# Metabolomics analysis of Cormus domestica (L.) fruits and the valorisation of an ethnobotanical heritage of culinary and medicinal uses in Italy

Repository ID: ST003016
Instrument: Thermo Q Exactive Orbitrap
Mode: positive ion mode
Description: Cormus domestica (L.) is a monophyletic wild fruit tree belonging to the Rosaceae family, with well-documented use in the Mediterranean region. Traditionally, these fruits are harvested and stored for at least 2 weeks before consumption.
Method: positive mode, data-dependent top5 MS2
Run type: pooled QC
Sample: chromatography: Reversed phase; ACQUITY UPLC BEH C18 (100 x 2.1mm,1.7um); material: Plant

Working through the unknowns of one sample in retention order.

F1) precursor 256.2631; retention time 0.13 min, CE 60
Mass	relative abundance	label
53.934	0.013
55.054	0.046	C4H7+
57.070	0.134	C4H9+ (C12H25NO lost)
66.001	0.014
69.070	0.057	C5H9+ (C11H25NO lost)
71.049	0.014	C4H7O+ (C12H27N lost)
71.085	0.037	C5H11+ (C11H23NO lost)
74.060	0.057	C3H8NO+ (C13H26 lost)
81.070	0.027	C6H9+ (C10H25NO lost)
83.086	0.029	C6H11+ (C10H23NO lost)
84.959	0.023
88.076	0.127	C4H10NO+ (C12H24 lost)
93.070	0.019	C7H9+ (C9H25NO lost)
95.085	0.022	C7H11+ (C9H23NO lost)
97.064	0.016	C6H9O+ (C10H25N lost)
102.091	0.055	C5H12NO+ (C11H22 lost)
116.106	0.015	C6H14NO+ (C10H20 lost)
135.117	0.016	C10H15+ (C6H19NO lost)
191.007	0.015
212.134	0.017
212.216	0.018
220.214	0.023
256.264	1.000	C16H34NO+ (precursor)
ID: [M+H]+ of C16H33NO; probably Palmitamide, CCCCCCCCCCCCCCCC(N)=O or a near isomer. Class: Fatty Acyls. (p = 0.85).
Candidates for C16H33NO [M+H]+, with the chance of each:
- Palmitamide, CCCCCCCCCCCCCCCC(N)=O, p=0.42
- not listed, p=0.58

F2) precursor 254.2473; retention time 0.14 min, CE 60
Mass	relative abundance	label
55.054	0.621	C4H7+ (C12H25NO lost)
57.070	0.334	C4H9+ (C12H23NO lost)
67.054	0.297	C5H7+ (C11H25NO lost)
68.964	0.092
69.070	1.000	C5H9+ (C11H23NO lost)
71.086	0.204	C5H11+ (C11H21NO lost)
79.054	0.108	C6H7+ (C10H25NO lost)
80.979	0.094
81.070	0.318	C6H9+ (C10H23NO lost)
83.086	0.435	C6H11+ (C10H21NO lost)
93.070	0.195	C7H9+ (C9H23NO lost)
95.086	0.238	C7H11+ (C9H21NO lost)
97.065	0.200	C6H9O+ (C10H23N lost)
97.101	0.422	C7H13+ (C9H19NO lost)
100.076	0.188	C5H10NO+ (C11H22 lost)
107.086	0.137	C8H11+ (C8H21NO lost)
114.091	0.147	C6H12NO+ (C10H20 lost)
121.101	0.189	C9H13+ (C7H19NO lost)
123.117	0.184	C9H15+ (C7H17NO lost)
128.108	0.139	C7H14NO+ (C9H18 lost)
135.117	0.164	C10H15+ (C6H17NO lost)
219.211	0.182	C16H27+ (H2O + NH3 lost)
254.249	0.257	C16H32NO+ (precursor)
ID: Tentatively the lipid FA 16:1 amide (C16H31NO, [M+H]+). (p = 0.65)

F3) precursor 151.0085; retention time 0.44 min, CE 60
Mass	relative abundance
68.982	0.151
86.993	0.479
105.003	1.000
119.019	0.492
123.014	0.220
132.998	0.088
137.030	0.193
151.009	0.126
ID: Mass differences fit CH2O2 to 105.003, CH2O2 + H2O to 86.993. The spectrum may be mixed.

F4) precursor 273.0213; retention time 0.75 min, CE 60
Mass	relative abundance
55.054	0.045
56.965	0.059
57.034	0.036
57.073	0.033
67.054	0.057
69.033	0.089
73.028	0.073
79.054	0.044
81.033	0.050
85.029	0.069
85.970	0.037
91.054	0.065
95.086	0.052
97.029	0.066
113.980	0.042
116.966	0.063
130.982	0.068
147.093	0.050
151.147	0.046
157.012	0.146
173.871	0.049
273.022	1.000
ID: By mass alone: 85.029 C4H5O2+, 73.028 C3H5O2+, 69.033 C4H5O+, 67.054 C5H7+, 57.034 C3H5O+, 55.054 C4H7+.

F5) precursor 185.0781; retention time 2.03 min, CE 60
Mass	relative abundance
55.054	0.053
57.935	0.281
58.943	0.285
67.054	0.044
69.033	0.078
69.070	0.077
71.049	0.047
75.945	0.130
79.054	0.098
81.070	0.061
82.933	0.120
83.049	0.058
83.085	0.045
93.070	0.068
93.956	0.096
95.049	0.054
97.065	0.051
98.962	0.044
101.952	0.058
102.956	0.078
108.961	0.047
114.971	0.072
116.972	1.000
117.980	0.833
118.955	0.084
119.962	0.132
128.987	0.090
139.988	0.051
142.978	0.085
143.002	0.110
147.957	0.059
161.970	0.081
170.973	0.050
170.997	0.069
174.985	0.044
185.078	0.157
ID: By mass alone: 69.070 C5H9+, 55.054 C4H7+. The spectrum may be mixed.

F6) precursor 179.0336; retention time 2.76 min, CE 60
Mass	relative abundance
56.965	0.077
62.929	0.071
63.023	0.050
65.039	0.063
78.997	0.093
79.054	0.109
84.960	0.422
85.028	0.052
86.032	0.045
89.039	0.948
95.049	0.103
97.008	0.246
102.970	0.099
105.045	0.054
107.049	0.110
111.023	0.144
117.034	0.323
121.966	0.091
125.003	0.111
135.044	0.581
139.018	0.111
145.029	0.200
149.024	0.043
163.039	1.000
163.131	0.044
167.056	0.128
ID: Likely formula C9H6O4 ([M+H]+, ion C9H7O4+). The spectrum may be mixed.

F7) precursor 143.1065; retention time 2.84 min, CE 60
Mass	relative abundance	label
55.018	0.187	C3H3O+ (C5H12O lost)
55.054	0.308	C4H7+ (C4H8O2 lost)
57.034	0.093	C3H5O+ (C5H10O lost)
65.039	0.072	C5H5+ (C3H10O2 lost)
67.054	0.258	C5H7+ (C3H8O2 lost)
69.034	0.518	C4H5O+ (C4H10O lost)
69.070	0.265	C5H9+ (C3H6O2 lost)
71.013	0.048	C3H3O2+ (C5H12 lost)
71.049	0.217	C4H7O+ (C4H8O lost)
72.081	0.068
73.028	0.103	C3H5O2+ (C5H10 lost)
73.065	0.046	C4H9O+ (C4H6O lost)
79.054	0.957	C6H7+ (C2H8O2 lost)
81.034	0.041	C5H5O+ (C3H10O lost)
81.070	0.431	C6H9+ (C2H6O2 lost)
83.049	0.247	C5H7O+ (C3H8O lost)
83.085	0.081	C6H11+ (C2H4O2 lost)
85.029	0.120	C4H5O2+ (C4H10 lost)
91.054	0.320	C7H7+ (CH8O2 lost)
93.070	0.042	C7H9+ (CH6O2 lost)
95.049	0.135	C6H7O+ (C2H8O lost)
95.086	0.322	C7H11+ (CH4O2 lost)
97.028	0.629
97.065	0.182	C6H9O+ (C2H6O lost)
97.101	0.097	C7H13+ (CH2O2 lost)
105.045	0.088
105.070	0.080
107.086	0.157	C8H11+ (2 H2O lost)
115.039	0.058
118.967	0.050
119.060	0.044
125.023	1.000
125.096	0.156	C8H13O+ (H2O lost)
143.107	0.070	C8H15O2+ (precursor)
ID: Likely formula C8H14O2 ([M+H]+, ion C8H15O2+). (p = 0.94) The spectrum may be mixed.

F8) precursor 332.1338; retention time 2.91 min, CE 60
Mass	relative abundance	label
57.034	0.068	C3H5O+
61.028	0.107	C2H5O2+
69.034	0.255	C4H5O+
73.028	0.060	C3H5O2+
81.034	0.122	C5H5O+
85.028	1.000	C4H5O2+
91.039	0.044	C3H7O3+
97.029	0.250	C5H5O2+
99.044	0.046	C5H7O2+
107.049	0.438	C7H7O+
109.028	0.050	C6H5O2+
127.039	0.199	C6H7O3+
145.050	0.235	C6H9O4+ (C8H13NO4 lost)
153.055	0.050	C8H9O3+ (C6H13NO5 lost)
ID: [M+NH4]+ of C14H18O8; a weak lead is Mandelic acid O-Glucopyranoside, O=C(O)C(OC1OC(CO)C(O)C(O)C1O)c1ccccc1 or something close to it. Class: Organooxygen compounds. (p = 0.51).
Candidates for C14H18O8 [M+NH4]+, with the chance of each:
- Mandelic acid O-Glucopyranoside, O=C(O)C(OC1OC(CO)C(O)C(O)C1O)c1ccccc1, p=0.51
- O=C(O)Cc1ccc(OC2OC(CO)C(O)C(O)C2O)cc1, p=0.06
- 2-Hydroxyphenylacetic acid O-b-glucoside, O=C(O)Cc1ccccc1OC1OC(CO)C(O)C(O)C1O, p=0.05
- not listed, p=0.38
